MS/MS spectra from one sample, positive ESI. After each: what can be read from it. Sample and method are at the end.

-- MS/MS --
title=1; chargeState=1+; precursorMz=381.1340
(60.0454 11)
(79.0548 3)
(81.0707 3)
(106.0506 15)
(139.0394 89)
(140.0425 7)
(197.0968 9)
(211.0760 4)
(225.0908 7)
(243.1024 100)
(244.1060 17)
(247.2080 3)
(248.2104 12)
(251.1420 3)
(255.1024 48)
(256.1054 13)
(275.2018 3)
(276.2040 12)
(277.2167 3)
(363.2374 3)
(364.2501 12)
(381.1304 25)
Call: Low-mass fragments fit 139.0394 C7H7O3+, 106.0506 C3H8NO3+. Observed at 17.2 min.

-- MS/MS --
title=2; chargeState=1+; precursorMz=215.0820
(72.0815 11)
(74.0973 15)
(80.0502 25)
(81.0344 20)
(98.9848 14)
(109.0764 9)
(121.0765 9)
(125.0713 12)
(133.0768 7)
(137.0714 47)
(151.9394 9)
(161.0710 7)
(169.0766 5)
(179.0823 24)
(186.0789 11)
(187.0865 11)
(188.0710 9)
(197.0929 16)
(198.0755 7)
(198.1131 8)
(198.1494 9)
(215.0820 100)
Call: Composition C12H11N2O2+; not identified further. Observed at 17.2 min.

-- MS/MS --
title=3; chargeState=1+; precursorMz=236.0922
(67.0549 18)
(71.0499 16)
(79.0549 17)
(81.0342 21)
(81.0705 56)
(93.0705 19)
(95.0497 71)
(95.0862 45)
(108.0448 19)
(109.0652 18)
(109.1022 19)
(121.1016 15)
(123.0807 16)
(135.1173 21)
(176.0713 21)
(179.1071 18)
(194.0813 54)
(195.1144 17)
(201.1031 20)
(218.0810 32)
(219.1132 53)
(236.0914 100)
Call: Mass differences fit C2H2O to 194.0813, C2H4O2 to 176.0713. Low-mass fragments fit 123.0807 C8H11O+, 121.1016 C9H13+, 109.1022 C8H13+, 109.0652 C7H9O+, 108.0448 C6H6NO+, 95.0862 C7H11+, 95.0497 C6H7O+, 93.0705 C7H9+, 81.0705 C6H9+, 81.0342 C5H5O+, 79.0549 C6H7+, 71.0499 C4H7O+, 67.0549 C5H7+. Observed at 17.2 min.

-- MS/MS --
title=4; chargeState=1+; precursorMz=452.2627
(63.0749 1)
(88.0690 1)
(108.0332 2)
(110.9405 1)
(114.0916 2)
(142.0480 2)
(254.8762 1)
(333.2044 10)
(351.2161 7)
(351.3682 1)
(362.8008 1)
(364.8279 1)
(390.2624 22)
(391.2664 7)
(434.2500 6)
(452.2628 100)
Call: Best ion formula, uncertain: C22H39NNaO7+. This ion alone may not settle the call. (p = 0.82). Observed at 17.3 min.
Assigned peaks: m/z 114.0916 C6H12NO+; m/z 142.0480 C4H9NNaO3+; m/z 351.2161 C18H32NaO5+; m/z 390.2624 C21H37NNaO4+ (CH2O3 lost); m/z 452.2628 precursor

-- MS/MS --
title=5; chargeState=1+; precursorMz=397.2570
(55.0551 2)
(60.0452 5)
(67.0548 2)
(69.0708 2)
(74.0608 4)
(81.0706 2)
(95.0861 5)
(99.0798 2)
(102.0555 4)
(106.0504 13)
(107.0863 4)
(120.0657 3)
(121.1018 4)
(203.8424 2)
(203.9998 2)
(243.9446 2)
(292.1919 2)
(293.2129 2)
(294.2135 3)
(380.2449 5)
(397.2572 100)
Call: Low-mass fragments fit 121.1018 C9H13+, 120.0657 C4H10NO3+, 107.0863 C8H11+, 106.0504 C3H8NO3+, 102.0555 C4H8NO2+, 95.0861 C7H11+, 81.0706 C6H9+, 74.0608 C3H8NO+, 67.0548 C5H7+, 60.0452 C2H6NO+. Observed at 17.3 min.

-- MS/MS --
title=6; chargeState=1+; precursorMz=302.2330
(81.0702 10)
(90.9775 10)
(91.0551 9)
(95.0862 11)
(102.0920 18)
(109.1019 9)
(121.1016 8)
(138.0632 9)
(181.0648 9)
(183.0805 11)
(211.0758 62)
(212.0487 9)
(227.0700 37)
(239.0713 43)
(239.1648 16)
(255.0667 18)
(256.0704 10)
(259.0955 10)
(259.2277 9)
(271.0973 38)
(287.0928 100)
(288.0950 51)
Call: Low-mass fragments fit 109.1019 C8H13+, 102.0920 C5H12NO+, 95.0862 C7H11+, 91.0551 C7H7+, 81.0702 C6H9+. Observed at 17.3 min.

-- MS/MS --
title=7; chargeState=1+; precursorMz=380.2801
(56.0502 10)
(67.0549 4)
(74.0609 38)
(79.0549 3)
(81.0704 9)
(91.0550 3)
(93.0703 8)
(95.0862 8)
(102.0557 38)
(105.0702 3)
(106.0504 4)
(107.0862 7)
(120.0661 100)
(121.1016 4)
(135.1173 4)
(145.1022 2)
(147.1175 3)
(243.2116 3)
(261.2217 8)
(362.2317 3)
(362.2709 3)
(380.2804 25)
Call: Ion C22H38NO4+, likely [M+H]+ of C22H37NO4; structure open. (p = 0.97). Observed at 17.4 min.
Assigned peaks: m/z 56.0502 C3H6N+; m/z 67.0549 C5H7+; m/z 74.0609 C3H8NO+; m/z 81.0704 C6H9+; m/z 93.0703 C7H9+; m/z 95.0862 C7H11+; m/z 102.0557 C4H8NO2+; m/z 106.0504 C3H8NO3+; m/z 107.0862 C8H11+; m/z 120.0661 C4H10NO3+; m/z 121.1016 C9H13+; m/z 135.1173 C10H15+; m/z 380.2804 precursor

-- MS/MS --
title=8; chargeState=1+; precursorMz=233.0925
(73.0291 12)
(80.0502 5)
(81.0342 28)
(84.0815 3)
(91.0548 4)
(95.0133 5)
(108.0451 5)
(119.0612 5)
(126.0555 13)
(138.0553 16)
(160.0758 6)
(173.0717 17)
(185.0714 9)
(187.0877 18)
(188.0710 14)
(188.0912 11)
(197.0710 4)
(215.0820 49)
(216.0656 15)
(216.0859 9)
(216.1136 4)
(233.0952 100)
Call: Ranked ion formulas (unconfirmed): C12H13N2O3+ 0.96. If right, neutral C12H12N2O3, [M+H]+. If C12H13N2O3+: assigned ions: 215.0820 C12H11N2O2+, 188.0710 C11H10NO2+, 187.0877 C11H11N2O+, 185.0714 C11H9N2O+, 173.0717 C10H9N2O+, 160.0758 C10H10NO+, 138.0553 C7H8NO2+, 126.0555 C6H8NO2+, 119.0612 C7H7N2+, 108.0451 C6H6NO+, 95.0133 C5H3O2+, 91.0548 C7H7+, 81.0342 C5H5O+, 80.0502 C5H6N+, 73.0291 C3H5O2+. Mass differences fit NH3 to 216.0656, H2O to 215.0820, CH2O2 to 187.0877, C2H4O2 to 173.0717. Observed at 17.4 min.

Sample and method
Sample origin: Cyrtopodium glutiniferum
Acquired on: Q Exactive Plus
Preparation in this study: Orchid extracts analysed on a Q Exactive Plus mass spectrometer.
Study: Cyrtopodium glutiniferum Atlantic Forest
